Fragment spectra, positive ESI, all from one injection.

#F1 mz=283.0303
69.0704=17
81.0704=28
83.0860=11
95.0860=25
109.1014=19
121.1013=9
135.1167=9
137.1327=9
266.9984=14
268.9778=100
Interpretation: Reads as inorganic or metal-containing ion. This scan alone may not settle the call. (p = 0.78). tR 7.0 min.

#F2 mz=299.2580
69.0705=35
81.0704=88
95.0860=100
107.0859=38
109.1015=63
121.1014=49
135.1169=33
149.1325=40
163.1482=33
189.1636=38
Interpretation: Tentatively the lipid FA 18:1;O (C18H34O3, [M+H]+). (p = 0.50). tR 7.0 min.
Annotated peaks: 69.0705 C5H9+ | 81.0704 C6H9+ | 95.0860 C7H11+ | 107.0859 C8H11+ (C10H24O3 lost) | 109.1015 C8H13+ (C10H22O3 lost) | 121.1014 C9H13+ (C9H22O3 lost) | 135.1169 C10H15+ (C8H20O3 lost) | 149.1325 C11H17+ (C7H18O3 lost) | 163.1482 C12H19+ (C6H16O3 lost)

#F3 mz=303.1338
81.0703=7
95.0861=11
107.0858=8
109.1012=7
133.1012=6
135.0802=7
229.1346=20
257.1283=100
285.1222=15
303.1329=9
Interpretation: Ion C16H19N2O4+, likely [M+H]+ of C16H18N2O4; structure open. (p = 0.88). tR 7.1 min.
Possible structures for C16H18N2O4 [M+H]+ (probability): 0.10 C=CC1=C(C)C(=CC2=C(C)C(CCC(=O)O)C(=O)N2)NC1=O | 0.05 C=CC1=C(C)C(=O)NC1=CC1=C(C)C(CCC(=O)O)C(=O)N1 | 0.85 none of these
Annotated peaks: 81.0703 C6H9+ | 95.0861 C7H11+ | 107.0858 C8H11+ (C8H8N2O4 lost) | 109.1012 C8H13+ (C8H6N2O4 lost) | 133.1012 C10H13+ (C6H6N2O4 lost) | 135.0802 C9H11O+ (C7H8N2O3 lost) | 229.1346 C14H17N2O+ (C2H2O3 lost) | 257.1283 C15H17N2O2+ (CH2O2 lost) | 303.1329 C16H19N2O4+ (precursor)

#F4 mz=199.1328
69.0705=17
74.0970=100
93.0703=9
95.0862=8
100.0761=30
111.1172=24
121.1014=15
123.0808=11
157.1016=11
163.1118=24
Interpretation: Ion C11H19O3+, likely [M+H]+ of C11H18O3; structure open. Much of the strong signal is not assigned to this ion. tR 7.1 min.

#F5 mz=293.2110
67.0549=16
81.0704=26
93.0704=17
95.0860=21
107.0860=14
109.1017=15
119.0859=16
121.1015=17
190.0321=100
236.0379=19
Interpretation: Ion formula C18H29O3+; adduct and structure open. (p = 1.00). tR 7.1 min.
Annotated peaks: 67.0549 C5H7+ | 81.0704 C6H9+ | 93.0704 C7H9+ | 95.0860 C7H11+ (C11H18O3 lost) | 107.0860 C8H11+ (C10H18O3 lost) | 109.1017 C8H13+ (C10H16O3 lost) | 119.0859 C9H11+ (C9H18O3 lost) | 121.1015 C9H13+ (C9H16O3 lost)

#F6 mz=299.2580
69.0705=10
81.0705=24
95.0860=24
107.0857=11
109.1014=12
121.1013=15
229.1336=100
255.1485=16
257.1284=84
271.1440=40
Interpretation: Ion formula C18H35O3+; adduct and structure open. Much of the strong signal is not assigned to this ion. tR 7.1 min.

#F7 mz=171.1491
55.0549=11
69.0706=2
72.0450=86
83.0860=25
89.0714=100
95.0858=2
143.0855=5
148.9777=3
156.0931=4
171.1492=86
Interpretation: Ion C9H19N2O+, likely [M+H]+ of C9H18N2O; structure open. (p = 0.90). tR 7.2 min.
Possible structures for C9H18N2O [M+H]+ (probability): 0.28 3-Cyclohexyl-1,1-dimethylurea, CN(C)C(=O)NC1CCCCC1 | 0.72 none of these
Annotated peaks: 55.0549 C4H7+ (C5H12N2O lost) | 72.0450 C3H6NO+ (C6H13N lost) | 83.0860 C6H11+ (C3H8N2O lost) | 89.0714 C3H9N2O+ (C6H10 lost) | 171.1492 C9H19N2O+ (precursor)

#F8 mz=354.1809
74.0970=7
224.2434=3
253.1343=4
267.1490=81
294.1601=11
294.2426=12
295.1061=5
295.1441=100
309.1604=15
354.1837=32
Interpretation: Ion formula probably C20H24N3O3+. (p = 0.67). tR 7.2 min.
Annotated peaks: 74.0970 C4H12N+ | 267.1490 C17H19N2O+ (C3H5NO2 lost) | 294.1601 C18H20N3O+ (C2H4O2 lost) | 295.1441 C18H19N2O2+ (C2H5NO lost) | 309.1604 C19H21N2O2+ (CH3NO lost) | 354.1837 C20H24N3O3+ (precursor)

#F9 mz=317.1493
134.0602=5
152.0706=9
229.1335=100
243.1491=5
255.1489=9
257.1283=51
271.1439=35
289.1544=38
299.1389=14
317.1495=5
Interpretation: Ion C17H21N2O4+, likely [M+H]+ of C17H20N2O4; structure open. Class: Tetrapyrroles and derivatives. (p = 0.86). tR 7.2 min.
Possible structures for C17H20N2O4 [M+H]+ (probability): 0.11 CCC1=C(C)C(=O)NC1=Cc1[nH]c(C=O)c(CCC(=O)O)c1C (in silico) | 0.05 CCC1=C(C)C(=Cc2[nH]c(C=O)c(CCC(=O)O)c2C)NC1=O (in silico) | 0.84 none of these
Annotated peaks: 134.0602 C8H8NO+ (C9H13NO3 lost) | 152.0706 C8H10NO2+ (C9H11NO2 lost) | 229.1335 C14H17N2O+ (C3H4O3 lost) | 243.1491 C15H19N2O+ (C2H2O3 lost) | 255.1489 C16H19N2O+ (CH2O3 lost) | 257.1283 C15H17N2O2+ (C2H4O2 lost) | 271.1439 C16H19N2O2+ (CH2O2 lost) | 299.1389 C17H19N2O3+ (H2O lost) | 317.1495 C17H21N2O4+ (precursor)

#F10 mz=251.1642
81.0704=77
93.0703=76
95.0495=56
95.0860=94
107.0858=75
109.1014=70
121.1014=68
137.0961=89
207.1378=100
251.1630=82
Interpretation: Small ions: 137.0961 C9H13O+, 121.1014 C9H13+, 109.1014 C8H13+, 107.0858 C8H11+, 95.0860 C7H11+, 95.0495 C6H7O+, 93.0703 C7H9+, 81.0704 C6H9+. tR 7.3 min.

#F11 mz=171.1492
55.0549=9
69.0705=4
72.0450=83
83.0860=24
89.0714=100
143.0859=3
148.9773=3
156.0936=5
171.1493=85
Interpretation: Ion C9H19N2O+, likely [M+H]+ of C9H18N2O; structure open. (p = 0.90). tR 7.3 min.
Possible structures for C9H18N2O [M+H]+ (probability): 0.28 3-Cyclohexyl-1,1-dimethylurea, CN(C)C(=O)NC1CCCCC1 | 0.72 none of these
Annotated peaks: 55.0549 C4H7+ (C5H12N2O lost) | 72.0450 C3H6NO+ (C6H13N lost) | 83.0860 C6H11+ (C3H8N2O lost) | 89.0714 C3H9N2O+ (C6H10 lost) | 171.1493 C9H19N2O+ (precursor)

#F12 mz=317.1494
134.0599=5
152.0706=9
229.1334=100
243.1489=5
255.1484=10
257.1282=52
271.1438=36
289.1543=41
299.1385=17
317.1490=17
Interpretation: Ion C17H21N2O4+, likely [M+H]+ of C17H20N2O4; structure open. Class: Tetrapyrroles and derivatives. (p = 0.86). tR 7.3 min.
Possible structures for C17H20N2O4 [M+H]+ (probability): 0.11 CCC1=C(C)C(=O)NC1=Cc1[nH]c(C=O)c(CCC(=O)O)c1C (in silico) | 0.05 CCC1=C(C)C(=Cc2[nH]c(C=O)c(CCC(=O)O)c2C)NC1=O (in silico) | 0.84 none of these
Annotated peaks: 134.0599 C8H8NO+ (C9H13NO3 lost) | 152.0706 C8H10NO2+ (C9H11NO2 lost) | 229.1334 C14H17N2O+ (C3H4O3 lost) | 243.1489 C15H19N2O+ (C2H2O3 lost) | 257.1282 C15H17N2O2+ (C2H4O2 lost) | 271.1438 C16H19N2O2+ (CH2O2 lost) | 317.1490 C17H21N2O4+ (precursor)

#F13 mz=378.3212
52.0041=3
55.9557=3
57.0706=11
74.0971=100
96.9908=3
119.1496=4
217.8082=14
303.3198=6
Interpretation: Ion formula probably C20H44NO5+. This scan alone may not settle the call. (p = 0.70). tR 7.4 min.
Annotated peaks: 57.0706 C4H9+ | 74.0971 C4H12N+

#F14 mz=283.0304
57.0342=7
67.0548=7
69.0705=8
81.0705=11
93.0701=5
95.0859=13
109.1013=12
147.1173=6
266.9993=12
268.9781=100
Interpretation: Reads as inorganic or metal-containing ion. This scan alone may not settle the call. (p = 0.78). tR 7.4 min.

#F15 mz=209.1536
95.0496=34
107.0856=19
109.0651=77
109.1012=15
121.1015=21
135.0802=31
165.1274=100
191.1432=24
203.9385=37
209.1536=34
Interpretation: Ion C13H21O2+, likely [M+H]+ of C13H20O2; structure open. (p = 0.78). tR 7.5 min.
Annotated peaks: 95.0496 C6H7O+ (C7H14O lost) | 107.0856 C8H11+ (C5H10O2 lost) | 109.0651 C7H9O+ (C6H12O lost) | 109.1012 C8H13+ (C5H8O2 lost) | 121.1015 C9H13+ (C4H8O2 lost) | 135.0802 C9H11O+ (C4H10O lost) | 165.1274 C11H17O+ (C2H4O lost) | 191.1432 C13H19O+ (H2O lost) | 209.1536 C13H21O2+ (precursor)

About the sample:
Source: Phormidium molle SAG 26.99
MS platform: Q Exactive HF
Method: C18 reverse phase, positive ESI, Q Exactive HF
Extract: solid-phase extraction of supernatant
Material: culture supernatant (SPE)
Study: Native metabolomics cyanobacteria protease screen
